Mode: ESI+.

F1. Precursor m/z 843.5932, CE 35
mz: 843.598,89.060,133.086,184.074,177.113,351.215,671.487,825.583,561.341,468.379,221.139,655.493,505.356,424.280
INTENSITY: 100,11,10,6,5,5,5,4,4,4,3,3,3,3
Tentatively the lipid PC 38:4;O2 (C46H84NO10P, [M+H]+). What was isolated is the M+1 isotope of that ion. The spectrum may be mixed. tR 3.9 min.

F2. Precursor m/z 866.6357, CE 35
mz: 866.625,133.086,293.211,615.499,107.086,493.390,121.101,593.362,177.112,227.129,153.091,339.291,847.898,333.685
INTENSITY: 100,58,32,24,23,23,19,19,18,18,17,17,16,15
Fragments with one fitting formula: 153.091 C9H13O2+, 121.101 C9H13+, 107.086 C8H11+. Formula: undetermined. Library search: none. The spectrum may be mixed. tR 4.2 min.

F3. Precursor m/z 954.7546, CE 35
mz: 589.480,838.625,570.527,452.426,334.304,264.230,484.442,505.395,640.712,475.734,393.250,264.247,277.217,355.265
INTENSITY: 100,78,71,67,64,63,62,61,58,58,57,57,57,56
Best ion formula, uncertain: C62H100NO6+. This scan alone may not settle the call. tR 4.1 min.

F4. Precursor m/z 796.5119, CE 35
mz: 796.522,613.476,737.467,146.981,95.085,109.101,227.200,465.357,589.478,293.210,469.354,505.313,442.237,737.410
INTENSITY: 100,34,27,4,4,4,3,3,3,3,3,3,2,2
Fragments with one fitting formula: 109.101 C8H13+, 95.085 C7H11+. Formula: undetermined. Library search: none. tR 3.8 min.

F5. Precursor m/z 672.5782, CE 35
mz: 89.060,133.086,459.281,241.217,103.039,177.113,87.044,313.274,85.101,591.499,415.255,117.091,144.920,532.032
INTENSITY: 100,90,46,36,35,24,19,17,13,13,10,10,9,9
Fragments with one fitting formula: 117.091 C6H13O2+, 103.039 C4H7O3+, 89.060 C4H9O2+, 87.044 C4H7O2+, 85.101 C6H13+. Formula: undetermined. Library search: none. The spectrum may be mixed. tR 4.1 min.

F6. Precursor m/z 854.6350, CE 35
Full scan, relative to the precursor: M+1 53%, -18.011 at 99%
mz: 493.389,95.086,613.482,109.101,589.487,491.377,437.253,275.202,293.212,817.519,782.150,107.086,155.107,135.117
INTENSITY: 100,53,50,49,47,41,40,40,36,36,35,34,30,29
Fragments with one fitting formula: 155.107 C9H15O2+, 135.117 C10H15+, 109.101 C8H13+, 107.086 C8H11+, 95.086 C7H11+. Formula: undetermined. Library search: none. tR 4.1 min.

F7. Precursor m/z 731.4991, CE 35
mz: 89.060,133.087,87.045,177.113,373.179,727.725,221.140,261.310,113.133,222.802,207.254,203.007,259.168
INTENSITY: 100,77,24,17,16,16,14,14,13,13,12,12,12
Fragments with one fitting formula: 89.060 C4H9O2+, 87.045 C4H7O2+. Formula: undetermined. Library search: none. tR 4.1 min.

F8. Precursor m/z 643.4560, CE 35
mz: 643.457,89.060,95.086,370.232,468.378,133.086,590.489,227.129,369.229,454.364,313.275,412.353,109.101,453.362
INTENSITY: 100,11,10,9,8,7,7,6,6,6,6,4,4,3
label: C37H64NaO7+ precursor,-,C7H11+,-,-,-,-,C12H19O4+,-,-,C19H37O3+,-,C8H13+,-
Best ion formula, uncertain: C37H64NaO7+. The spectrum may be mixed. tR 3.8 min.
Chance of each structure for C37H64O7 [M+Na]+: CCCCCCCCCCC(OC(C)=O)C1CCC(C2CCC(C(O)CCCCCCCCCCC3=CC(C)OC3=O)O2)O1, p=0.08 | guanacone, CCCCCCCCCCC(O)C1CCC(C2CCC(C(O)CCCCC(=O)CCCCCCCC3=CC(C)OC3=O)O2)O1, p=0.05 | CCCCCCCCCCC(O)C1CCC(C2CCC(C(O)CCCCCCCCCCC(=O)CC3=CC(C)OC3=O)O2)O1, p=0.04 | Mosinone A, CCCCCCCCCCC=CCCC(O)C1CCC(C(O)CCCCCC(=O)CCCCC2CC(CC(C)=O)C(=O)O2)O1, p=0.03 | none of these, p=0.80

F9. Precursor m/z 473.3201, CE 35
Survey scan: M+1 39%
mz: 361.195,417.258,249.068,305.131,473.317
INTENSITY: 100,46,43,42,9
Ion C29H46O3P+, likely [M+H]+ of C29H45O3P; structure open. tR 4.0 min.

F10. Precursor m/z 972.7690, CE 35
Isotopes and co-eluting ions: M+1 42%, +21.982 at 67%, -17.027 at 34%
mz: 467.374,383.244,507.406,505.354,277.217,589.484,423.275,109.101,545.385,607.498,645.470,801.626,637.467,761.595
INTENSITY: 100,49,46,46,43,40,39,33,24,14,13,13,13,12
Fragments with one fitting formula: 109.101 C8H13+. Formula: undetermined. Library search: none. tR 3.8 min.

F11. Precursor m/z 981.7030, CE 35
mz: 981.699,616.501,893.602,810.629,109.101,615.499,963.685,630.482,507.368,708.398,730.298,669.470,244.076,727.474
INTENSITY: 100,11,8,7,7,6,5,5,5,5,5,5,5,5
Fragments with one fitting formula: 109.101 C8H13+. Formula: undetermined. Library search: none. tR 3.8 min.

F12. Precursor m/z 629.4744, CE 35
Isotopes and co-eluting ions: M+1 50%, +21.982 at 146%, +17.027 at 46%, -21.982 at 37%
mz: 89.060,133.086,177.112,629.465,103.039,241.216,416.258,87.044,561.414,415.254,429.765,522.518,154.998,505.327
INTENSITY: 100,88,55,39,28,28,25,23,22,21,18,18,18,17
Fragments with one fitting formula: 103.039 C4H7O3+, 89.060 C4H9O2+, 87.044 C4H7O2+. Formula: undetermined. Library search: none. tR 3.9 min.

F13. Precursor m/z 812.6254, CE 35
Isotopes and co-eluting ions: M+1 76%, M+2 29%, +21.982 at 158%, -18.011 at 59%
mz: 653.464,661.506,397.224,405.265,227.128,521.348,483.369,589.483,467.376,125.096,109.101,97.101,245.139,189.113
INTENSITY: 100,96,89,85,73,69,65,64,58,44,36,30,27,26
label: C37H65O9+ loss of C9H21NO,-,C21H33O7+,C24H37O5+,C12H19O4+,-,C28H51O6+,C37H65O5+,-,C8H13O+,C8H13+,C7H13+,C12H21O5+,C9H17O4+
Ion C46H86NO10+, likely [M+NH4]+ of C46H82O10; structure open. tR 4.1 min.

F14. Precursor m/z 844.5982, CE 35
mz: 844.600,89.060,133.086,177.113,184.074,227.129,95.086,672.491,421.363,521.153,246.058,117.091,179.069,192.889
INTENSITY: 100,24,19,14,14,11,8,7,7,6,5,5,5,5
Fragments with one fitting formula: 117.091 C6H13O2+, 95.086 C7H11+, 89.060 C4H9O2+. Formula: undetermined. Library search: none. The spectrum may be mixed. tR 4.0 min.

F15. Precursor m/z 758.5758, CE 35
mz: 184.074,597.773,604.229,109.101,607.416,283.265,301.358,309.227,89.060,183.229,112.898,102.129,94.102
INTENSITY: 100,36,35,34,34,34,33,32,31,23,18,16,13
Fragments with one fitting formula: 109.101 C8H13+, 89.060 C4H9O2+. Formula: undetermined. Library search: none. tR 4.1 min.

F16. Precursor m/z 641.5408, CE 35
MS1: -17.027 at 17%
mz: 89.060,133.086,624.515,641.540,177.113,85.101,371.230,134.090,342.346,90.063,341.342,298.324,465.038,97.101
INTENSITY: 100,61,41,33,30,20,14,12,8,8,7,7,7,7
Best ion formula, uncertain: C34H74NO9+. What was isolated is the M+1 isotope of that ion. tR 4.1 min.

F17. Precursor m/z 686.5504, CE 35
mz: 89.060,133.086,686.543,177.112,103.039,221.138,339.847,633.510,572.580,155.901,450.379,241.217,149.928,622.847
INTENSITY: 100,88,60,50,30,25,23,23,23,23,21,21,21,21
Fragments with one fitting formula: 103.039 C4H7O3+, 89.060 C4H9O2+. Formula: undetermined. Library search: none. The spectrum may be mixed. tR 4.2 min.

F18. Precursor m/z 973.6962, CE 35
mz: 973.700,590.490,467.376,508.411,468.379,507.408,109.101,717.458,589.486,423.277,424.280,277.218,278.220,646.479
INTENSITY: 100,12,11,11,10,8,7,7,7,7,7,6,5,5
Fragments with one fitting formula: 109.101 C8H13+. Formula: undetermined. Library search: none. The spectrum may be mixed. tR 3.8 min.

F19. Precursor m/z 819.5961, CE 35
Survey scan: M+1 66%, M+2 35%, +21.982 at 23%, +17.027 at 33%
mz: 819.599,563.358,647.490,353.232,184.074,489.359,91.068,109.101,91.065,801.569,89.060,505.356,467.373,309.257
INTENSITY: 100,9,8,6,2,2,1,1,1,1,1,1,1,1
Fragments with one fitting formula: 109.101 C8H13+, 89.060 C4H9O2+. Formula: undetermined. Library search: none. tR 3.8 min.

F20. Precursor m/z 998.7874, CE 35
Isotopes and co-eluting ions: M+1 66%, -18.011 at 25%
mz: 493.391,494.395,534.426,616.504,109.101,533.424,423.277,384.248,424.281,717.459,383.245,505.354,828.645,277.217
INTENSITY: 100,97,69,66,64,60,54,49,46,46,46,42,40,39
Fragments with one fitting formula: 109.101 C8H13+. Formula: undetermined. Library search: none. tR 3.9 min.

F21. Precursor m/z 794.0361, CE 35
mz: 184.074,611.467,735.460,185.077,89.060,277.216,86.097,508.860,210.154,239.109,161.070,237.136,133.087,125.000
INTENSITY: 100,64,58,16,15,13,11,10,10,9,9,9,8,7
Fragments with one fitting formula: 89.060 C4H9O2+, 86.097 C5H12N+. Formula: undetermined. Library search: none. The spectrum may be mixed. tR 3.9 min.

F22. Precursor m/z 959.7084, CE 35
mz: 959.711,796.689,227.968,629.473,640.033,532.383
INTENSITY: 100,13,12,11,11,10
Best ion formula, uncertain: C62H96NaO6+. Another ion of the same compound would help confirm this. tR 4.1 min.

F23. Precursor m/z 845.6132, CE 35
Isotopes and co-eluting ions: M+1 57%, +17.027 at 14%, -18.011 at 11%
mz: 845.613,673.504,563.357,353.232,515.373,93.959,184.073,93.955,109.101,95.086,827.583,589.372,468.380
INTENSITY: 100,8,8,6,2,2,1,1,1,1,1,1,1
Fragments with one fitting formula: 109.101 C8H13+, 95.086 C7H11+. Formula: undetermined. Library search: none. tR 3.9 min.

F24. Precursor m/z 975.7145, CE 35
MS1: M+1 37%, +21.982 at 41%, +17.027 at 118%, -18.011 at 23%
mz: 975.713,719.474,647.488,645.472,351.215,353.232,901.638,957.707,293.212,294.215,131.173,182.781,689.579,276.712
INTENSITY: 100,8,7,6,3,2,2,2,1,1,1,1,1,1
Formula: undetermined. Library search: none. tR 3.9 min.

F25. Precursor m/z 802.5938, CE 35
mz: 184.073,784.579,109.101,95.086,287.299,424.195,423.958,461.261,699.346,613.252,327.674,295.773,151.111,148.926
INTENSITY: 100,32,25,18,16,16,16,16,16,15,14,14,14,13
label: C5H15NO4P+,-,C8H13+,C7H11+,-,-,-,-,-,-,-,-,C10H15O+,-
Probably PC 36:2;O, C44H84NO9P, as [M+H]+. This scan alone may not settle the call. tR 3.8 min.

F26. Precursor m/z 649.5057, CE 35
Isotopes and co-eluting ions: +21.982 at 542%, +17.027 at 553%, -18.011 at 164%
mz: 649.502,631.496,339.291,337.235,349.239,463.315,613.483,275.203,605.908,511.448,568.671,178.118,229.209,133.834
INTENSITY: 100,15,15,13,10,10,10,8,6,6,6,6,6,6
Best ion formula, uncertain: C39H69O7+. This scan alone may not settle the call. tR 3.8 min.

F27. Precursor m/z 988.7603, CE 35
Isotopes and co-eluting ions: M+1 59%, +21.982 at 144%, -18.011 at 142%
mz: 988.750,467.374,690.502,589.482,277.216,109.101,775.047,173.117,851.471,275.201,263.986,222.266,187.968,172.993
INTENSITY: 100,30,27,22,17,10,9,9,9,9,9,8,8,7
Fragments with one fitting formula: 173.117 C9H17O3+, 109.101 C8H13+. Formula: undetermined. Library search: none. tR 3.8 min.

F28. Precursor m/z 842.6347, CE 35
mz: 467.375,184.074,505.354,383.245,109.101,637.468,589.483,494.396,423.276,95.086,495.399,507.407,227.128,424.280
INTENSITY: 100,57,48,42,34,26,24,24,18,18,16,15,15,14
Fragments with one fitting formula: 109.101 C8H13+, 95.086 C7H11+. Formula: undetermined. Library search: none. tR 3.9 min.

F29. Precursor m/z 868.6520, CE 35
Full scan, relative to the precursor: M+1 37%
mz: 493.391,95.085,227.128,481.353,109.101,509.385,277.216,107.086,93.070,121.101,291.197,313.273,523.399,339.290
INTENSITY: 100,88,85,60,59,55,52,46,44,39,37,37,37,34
Fragments with one fitting formula: 121.101 C9H13+, 109.101 C8H13+, 107.086 C8H11+, 95.085 C7H11+, 93.070 C7H9+. Formula: undetermined. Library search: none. tR 3.8 min.

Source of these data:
Source: Homo sapiens
Mass spectrometer: Obitrap ID-X Tribrid
This injection: clinical group: deceased body donor; material: tibial bone; decomposition stage: Fresh; time: 2-10 days (fresh, pre-placement); method: reversed-phase C18, positive ESI, lipidomics
Project: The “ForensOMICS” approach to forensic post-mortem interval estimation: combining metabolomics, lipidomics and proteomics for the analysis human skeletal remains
